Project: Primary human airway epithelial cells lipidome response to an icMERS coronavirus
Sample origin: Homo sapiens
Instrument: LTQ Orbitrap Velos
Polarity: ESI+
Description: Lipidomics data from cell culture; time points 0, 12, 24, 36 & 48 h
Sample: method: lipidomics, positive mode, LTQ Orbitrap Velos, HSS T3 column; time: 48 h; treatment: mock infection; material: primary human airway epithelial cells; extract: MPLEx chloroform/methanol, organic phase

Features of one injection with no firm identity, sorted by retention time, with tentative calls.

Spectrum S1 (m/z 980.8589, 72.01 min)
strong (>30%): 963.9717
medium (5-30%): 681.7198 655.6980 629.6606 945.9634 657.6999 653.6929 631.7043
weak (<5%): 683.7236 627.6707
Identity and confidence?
The ion is C63H114NO6+. A better scan would help confirm this. Some main peaks are unassigned, so the spectrum may be mixed.

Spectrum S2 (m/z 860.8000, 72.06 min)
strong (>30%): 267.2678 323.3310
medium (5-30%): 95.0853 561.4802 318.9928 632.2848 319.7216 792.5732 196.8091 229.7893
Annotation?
By mass alone: 95.0853 C7H11+. Formula: undetermined. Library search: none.

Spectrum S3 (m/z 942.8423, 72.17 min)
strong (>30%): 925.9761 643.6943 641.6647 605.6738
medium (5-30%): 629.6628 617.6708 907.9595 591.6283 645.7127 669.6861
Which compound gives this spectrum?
Tentative composition C60H112NO6+.

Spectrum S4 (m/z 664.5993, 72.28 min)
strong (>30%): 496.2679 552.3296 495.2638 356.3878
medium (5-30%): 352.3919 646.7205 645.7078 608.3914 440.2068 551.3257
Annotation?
Tentative composition C45H78NO2+. A better scan would help confirm this.

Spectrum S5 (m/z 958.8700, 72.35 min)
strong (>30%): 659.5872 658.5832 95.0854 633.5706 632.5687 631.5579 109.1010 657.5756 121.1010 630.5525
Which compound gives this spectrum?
By mass alone: 121.1010 C9H13+, 109.1010 C8H13+, 95.0854 C7H11+. Formula: undetermined. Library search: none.

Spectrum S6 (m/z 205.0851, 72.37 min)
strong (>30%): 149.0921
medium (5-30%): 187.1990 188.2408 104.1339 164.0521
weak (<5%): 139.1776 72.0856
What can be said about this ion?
Tentative composition C12H13O3+. Some main peaks are unassigned, so the spectrum may be mixed.

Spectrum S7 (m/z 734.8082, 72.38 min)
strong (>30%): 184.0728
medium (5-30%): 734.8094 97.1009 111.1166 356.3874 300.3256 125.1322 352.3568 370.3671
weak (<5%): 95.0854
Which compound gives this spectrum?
By mass alone: 125.1322 C9H17+, 111.1166 C8H15+, 97.1009 C7H13+. Formula: undetermined. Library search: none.

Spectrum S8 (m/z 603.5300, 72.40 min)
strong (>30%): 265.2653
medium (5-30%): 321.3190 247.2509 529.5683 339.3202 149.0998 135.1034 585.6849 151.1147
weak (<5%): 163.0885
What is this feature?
The ion is C39H71O4+. A better scan would help confirm this. Some main peaks are unassigned, so the spectrum may be mixed.
